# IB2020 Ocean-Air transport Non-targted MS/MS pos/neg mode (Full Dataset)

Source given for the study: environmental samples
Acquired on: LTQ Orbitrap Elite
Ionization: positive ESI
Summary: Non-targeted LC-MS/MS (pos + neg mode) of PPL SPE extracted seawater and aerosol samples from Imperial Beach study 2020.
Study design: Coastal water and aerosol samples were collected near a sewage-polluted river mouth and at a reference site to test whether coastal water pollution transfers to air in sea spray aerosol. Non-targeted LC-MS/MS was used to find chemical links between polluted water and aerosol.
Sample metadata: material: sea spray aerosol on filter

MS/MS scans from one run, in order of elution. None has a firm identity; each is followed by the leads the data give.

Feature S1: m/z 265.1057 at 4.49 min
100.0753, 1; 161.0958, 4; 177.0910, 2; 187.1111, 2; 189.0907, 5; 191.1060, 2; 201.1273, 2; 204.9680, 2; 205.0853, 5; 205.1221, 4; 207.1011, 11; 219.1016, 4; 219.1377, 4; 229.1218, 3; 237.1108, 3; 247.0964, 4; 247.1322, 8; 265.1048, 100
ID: Neutral losses: CO to 237.1108, C2H4O2 to 205.0853, C2H2O3 to 191.1060. By mass alone: 100.0753 C5H10NO+.

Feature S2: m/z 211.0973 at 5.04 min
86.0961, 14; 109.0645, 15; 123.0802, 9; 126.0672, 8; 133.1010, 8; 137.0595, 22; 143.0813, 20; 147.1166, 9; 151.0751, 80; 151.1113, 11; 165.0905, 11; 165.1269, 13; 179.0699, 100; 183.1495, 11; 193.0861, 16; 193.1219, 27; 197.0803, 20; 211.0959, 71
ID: Neutral losses: H2O to 193.0861, CH4O to 179.0699, CH2O2 to 165.0905, C2H4O2 to 151.0751. By mass alone: 151.1113 C10H15O+, 151.0751 C9H11O2+, 137.0595 C8H9O2+, 133.1010 C10H13+, 123.0802 C8H11O+, 109.0645 C7H9O+.

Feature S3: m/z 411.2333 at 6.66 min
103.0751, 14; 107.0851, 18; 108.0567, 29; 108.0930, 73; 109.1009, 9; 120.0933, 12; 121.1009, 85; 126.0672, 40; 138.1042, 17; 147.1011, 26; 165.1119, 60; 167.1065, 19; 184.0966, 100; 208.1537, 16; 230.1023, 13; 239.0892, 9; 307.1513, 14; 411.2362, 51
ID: Formula candidates: C17H35N2O9+ (score 0.25, explains 79%). Neutral losses: C8H13NO5 to 208.1537. By mass alone: 167.1065 C10H15O2+, 165.1119 C7H17O4+, 147.1011 C7H15O3+, 121.1009 C9H13+, 109.1009 C8H13+, 107.0851 C8H11+, 103.0751 C5H11O2+.

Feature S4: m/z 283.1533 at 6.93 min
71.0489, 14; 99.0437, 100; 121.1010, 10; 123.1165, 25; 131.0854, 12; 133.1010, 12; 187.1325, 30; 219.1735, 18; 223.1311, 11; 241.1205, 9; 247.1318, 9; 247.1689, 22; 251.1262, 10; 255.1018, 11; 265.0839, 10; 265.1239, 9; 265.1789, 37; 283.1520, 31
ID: Ion C15H23O5+, likely [M+H]+ of C15H22O5; structure open.
Candidates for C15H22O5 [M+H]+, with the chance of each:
  artemisinin, CC1CCC2C(C)C(=O)OC3OC4(C)CCC1C32OO4: 46%
  CC1CCC2C(C)C(=O)OC23C2OOC(C)(CCC13)O2: 11%
  CC1CCC2CC(=O)OC3(C)OC4(C)CCC1C23OO4: 9%
  CC(C=CC1(O)C2(C)COC1(C)CC(O)C2)=CC(=O)O: 8%
  CC1CCC2C(C)C(=O)OC3OC4(C)OC32C1CC4O: 4%
  something else: 22%
Annotated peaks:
  71.0489 C4H7O+
  99.0437 C5H7O2+
  121.1010 C9H13+
  123.1165 C9H15+
  131.0854 C10H11+
  133.1010 C10H13+
  187.1325 C10H19O3+
  247.1318 C15H19O3+
  251.1262 C14H19O4+
  283.1520 C15H23O5+ (precursor)

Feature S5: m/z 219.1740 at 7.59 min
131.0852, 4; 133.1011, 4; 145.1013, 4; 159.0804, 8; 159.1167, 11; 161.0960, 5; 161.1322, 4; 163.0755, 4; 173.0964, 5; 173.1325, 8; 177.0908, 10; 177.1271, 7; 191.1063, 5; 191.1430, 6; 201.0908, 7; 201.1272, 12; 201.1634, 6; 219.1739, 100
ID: Ion formula C15H23O+; adduct and structure open.
Annotated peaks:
  131.0852 C10H11+
  133.1011 C10H13+
  145.1013 C11H13+
  159.1167 C12H15+
  161.0960 C11H13O+
  161.1322 C12H17+
  173.1325 C13H17+
  177.1271 C12H17O+
  191.1430 C13H19O+
  201.1634 C15H21+
  219.1739 C15H23O+ (precursor)

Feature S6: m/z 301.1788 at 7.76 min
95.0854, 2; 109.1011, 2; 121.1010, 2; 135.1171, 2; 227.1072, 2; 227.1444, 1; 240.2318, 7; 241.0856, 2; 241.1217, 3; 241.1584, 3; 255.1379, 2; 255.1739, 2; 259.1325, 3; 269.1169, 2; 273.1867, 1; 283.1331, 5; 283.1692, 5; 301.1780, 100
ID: Ion formula probably C19H25O3+.
Annotated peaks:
  95.0854 C7H11+
  109.1011 C8H13+
  121.1010 C9H13+
  135.1171 C10H15+
  241.1217 C16H17O2+
  241.1584 C17H21O+
  255.1379 C17H19O2+
  255.1739 C18H23O+
  259.1325 C16H19O3+
  283.1692 C19H23O2+
  301.1780 C19H25O3+ (precursor)

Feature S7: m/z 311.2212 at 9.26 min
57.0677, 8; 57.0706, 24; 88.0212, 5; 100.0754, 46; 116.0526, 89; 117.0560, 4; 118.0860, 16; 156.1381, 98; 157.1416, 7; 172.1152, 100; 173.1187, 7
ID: Ion formula C18H31O4+; adduct and structure open. A better scan would help confirm this.

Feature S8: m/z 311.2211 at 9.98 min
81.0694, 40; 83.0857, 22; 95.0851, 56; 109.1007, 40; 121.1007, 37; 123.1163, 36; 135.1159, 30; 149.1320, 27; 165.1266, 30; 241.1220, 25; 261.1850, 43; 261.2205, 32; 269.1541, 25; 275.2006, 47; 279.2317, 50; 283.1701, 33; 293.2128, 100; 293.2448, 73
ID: Ion formula probably C18H31O4+.
Annotated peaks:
  81.0694 C6H9+
  83.0857 C6H11+
  95.0851 C7H11+
  109.1007 C8H13+
  121.1007 C9H13+
  123.1163 C9H15+
  135.1159 C10H15+
  149.1320 C11H17+
  165.1266 C11H17O+
  261.1850 C17H25O2+
  275.2006 C18H27O2+

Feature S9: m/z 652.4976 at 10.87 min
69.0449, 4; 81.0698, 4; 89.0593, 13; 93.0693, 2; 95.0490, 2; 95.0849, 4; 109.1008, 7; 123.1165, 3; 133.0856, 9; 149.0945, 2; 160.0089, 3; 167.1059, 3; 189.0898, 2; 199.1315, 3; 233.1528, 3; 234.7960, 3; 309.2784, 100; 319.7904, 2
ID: [M+NH4]+ of C34H66O10; a weak lead is CCCCCCCCC=CCCCCCCCC(=O)OCCOCCOCCOCCOCCOCCOCCOCCO or something close to it. Class: Fatty Acyls.
Candidates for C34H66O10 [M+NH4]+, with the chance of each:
  CCCCCCCCC=CCCCCCCCC(=O)OCCOCCOCCOCCOCCOCCOCCOCCO: 54%
  something else: 46%
Annotated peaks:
  95.0849 C7H11+
  109.1008 C8H13+
  309.2784 C20H37O2+

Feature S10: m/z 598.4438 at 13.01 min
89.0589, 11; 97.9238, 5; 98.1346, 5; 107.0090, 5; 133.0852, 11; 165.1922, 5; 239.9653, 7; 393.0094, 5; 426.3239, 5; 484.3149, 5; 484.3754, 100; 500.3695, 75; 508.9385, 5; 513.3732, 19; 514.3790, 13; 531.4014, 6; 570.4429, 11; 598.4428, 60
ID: By mass alone: 133.0852 C6H13O3+, 89.0589 C4H9O2+.

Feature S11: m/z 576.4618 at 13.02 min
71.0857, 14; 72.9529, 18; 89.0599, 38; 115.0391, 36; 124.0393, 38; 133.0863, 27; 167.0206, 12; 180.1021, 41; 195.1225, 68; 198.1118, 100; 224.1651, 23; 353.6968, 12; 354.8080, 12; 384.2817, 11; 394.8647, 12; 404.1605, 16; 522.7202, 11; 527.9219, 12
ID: By mass alone: 124.0393 C6H6NO2+, 115.0391 C5H7O3+, 89.0599 C4H9O2+, 71.0857 C5H11+. Often a marker: 89.0599 (polyethylene glycol unit); isomers are possible.
